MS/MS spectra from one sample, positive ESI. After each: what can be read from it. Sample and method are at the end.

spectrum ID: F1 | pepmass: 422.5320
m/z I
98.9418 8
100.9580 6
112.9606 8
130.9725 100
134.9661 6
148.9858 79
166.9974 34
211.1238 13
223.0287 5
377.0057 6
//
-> Likely inorganic or metal-containing ion. Confidence 0.80. tR 0.1 min.

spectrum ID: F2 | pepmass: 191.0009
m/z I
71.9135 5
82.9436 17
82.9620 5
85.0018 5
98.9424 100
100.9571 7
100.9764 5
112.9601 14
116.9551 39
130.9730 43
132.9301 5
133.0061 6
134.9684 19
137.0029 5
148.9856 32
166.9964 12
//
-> Likely inorganic or metal-containing ion. Confidence 0.80. tR 0.2 min.

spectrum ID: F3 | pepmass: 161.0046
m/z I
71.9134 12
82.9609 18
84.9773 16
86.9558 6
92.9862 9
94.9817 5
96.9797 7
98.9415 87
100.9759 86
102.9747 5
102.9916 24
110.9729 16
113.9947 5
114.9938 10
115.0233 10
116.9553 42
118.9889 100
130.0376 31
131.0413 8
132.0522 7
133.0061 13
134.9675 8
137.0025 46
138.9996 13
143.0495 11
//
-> Likely inorganic or metal-containing ion. Confidence 0.80. tR 0.2 min.

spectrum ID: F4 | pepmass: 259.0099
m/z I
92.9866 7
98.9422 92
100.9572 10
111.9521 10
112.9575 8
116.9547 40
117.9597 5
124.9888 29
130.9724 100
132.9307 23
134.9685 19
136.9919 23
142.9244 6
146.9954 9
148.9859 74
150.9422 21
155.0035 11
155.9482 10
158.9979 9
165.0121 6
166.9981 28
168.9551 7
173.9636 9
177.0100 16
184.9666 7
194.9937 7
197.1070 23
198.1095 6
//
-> Likely inorganic or metal-containing ion. Confidence 0.80. tR 0.3 min.

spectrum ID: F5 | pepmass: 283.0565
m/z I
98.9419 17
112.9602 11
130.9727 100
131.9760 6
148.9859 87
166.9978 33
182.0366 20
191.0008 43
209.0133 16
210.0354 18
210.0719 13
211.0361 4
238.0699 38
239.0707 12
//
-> Likely inorganic or metal-containing ion. Confidence 0.80. tR 0.6 min.

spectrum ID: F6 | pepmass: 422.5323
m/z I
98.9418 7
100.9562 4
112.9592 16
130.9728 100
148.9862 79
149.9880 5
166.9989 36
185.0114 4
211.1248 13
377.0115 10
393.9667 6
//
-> Likely inorganic or metal-containing ion. Confidence 0.80. tR 0.7 min.

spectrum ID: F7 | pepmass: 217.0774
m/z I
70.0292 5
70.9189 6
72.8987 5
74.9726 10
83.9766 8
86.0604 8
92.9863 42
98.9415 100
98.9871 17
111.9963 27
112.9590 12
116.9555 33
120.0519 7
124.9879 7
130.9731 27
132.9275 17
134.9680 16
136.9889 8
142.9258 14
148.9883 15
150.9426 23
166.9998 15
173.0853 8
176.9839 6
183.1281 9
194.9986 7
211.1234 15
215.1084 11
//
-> Small ions: 86.0604 C4H8NO+, 70.0292 C3H4NO+. No formula scored well. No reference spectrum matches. tR 0.9 min.

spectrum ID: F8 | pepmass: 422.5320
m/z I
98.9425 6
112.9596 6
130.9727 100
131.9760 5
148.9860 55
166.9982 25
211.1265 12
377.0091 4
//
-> Likely inorganic or metal-containing ion. Confidence 0.80. tR 1.3 min.

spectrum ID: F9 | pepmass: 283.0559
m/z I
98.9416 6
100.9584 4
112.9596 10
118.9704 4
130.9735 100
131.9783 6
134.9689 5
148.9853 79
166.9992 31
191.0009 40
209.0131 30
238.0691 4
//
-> Likely inorganic or metal-containing ion. Confidence 0.80. tR 1.4 min.

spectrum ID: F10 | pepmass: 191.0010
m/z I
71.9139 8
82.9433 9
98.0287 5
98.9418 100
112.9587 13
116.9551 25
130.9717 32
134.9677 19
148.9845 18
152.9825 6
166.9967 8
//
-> Likely inorganic or metal-containing ion. Confidence 0.80. tR 1.4 min.

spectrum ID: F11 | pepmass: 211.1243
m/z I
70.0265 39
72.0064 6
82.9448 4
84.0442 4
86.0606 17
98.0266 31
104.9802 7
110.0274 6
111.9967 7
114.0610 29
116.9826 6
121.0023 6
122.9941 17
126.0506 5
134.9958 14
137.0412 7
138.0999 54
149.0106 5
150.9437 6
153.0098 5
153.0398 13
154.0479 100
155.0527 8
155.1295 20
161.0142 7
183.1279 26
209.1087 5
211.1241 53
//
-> Precursor loses CO to 183.1279. No formula scored well. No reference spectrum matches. tR 1.9 min.

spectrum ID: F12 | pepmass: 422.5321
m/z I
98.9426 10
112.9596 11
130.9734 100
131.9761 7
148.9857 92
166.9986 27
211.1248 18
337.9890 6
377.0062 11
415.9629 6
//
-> Likely inorganic or metal-containing ion. Confidence 0.80. tR 1.9 min.

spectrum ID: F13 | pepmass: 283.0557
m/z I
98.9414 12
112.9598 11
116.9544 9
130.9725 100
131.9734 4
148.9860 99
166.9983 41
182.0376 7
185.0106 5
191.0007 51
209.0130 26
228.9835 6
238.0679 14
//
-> Likely inorganic or metal-containing ion. Confidence 0.80. tR 2.4 min.

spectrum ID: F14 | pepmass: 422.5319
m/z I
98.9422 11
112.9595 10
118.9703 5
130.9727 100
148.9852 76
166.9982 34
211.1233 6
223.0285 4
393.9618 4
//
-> Likely inorganic or metal-containing ion. Confidence 0.80. tR 2.5 min.

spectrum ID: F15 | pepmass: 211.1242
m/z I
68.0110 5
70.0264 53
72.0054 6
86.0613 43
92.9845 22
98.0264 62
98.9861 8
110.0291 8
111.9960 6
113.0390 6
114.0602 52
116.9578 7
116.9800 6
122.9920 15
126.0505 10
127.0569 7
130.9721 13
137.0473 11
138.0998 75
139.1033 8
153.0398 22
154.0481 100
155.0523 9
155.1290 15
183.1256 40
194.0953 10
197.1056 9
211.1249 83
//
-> Small ions: 113.0390 C9H5+. No formula scored well. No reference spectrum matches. tR 3.1 min.

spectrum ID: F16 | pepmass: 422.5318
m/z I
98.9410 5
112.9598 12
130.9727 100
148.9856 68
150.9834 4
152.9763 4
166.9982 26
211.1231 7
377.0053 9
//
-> Likely inorganic or metal-containing ion. Confidence 0.80. tR 3.2 min.

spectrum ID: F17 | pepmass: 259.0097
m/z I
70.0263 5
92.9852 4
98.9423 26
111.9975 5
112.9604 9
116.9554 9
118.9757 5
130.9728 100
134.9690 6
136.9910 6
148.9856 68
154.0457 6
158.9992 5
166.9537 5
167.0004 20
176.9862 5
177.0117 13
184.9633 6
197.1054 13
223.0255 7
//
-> Likely inorganic or metal-containing ion. Confidence 0.80. tR 3.3 min.

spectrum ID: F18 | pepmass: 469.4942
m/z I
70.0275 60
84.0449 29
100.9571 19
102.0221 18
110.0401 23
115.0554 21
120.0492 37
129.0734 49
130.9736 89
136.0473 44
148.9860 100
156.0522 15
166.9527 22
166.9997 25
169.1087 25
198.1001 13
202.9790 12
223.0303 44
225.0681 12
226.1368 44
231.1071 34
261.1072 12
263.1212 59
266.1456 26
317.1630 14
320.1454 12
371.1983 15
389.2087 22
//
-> Small ions: 169.1087 C7H13N4O+, 84.0449 C4H6NO+. Often a marker: 84.0449 (glutamate or glutamine fragment); isomers are possible. No formula scored well. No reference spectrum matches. tR 3.7 min.

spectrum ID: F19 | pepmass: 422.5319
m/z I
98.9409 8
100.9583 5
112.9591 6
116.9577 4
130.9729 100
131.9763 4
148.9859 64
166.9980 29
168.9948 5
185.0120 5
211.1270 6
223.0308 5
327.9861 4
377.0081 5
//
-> Likely inorganic or metal-containing ion. Confidence 0.80. tR 3.7 min.

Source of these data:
MS platform: impact HD
Run type: pooled QC
Dataset: Human Skin Microbiome Isolates
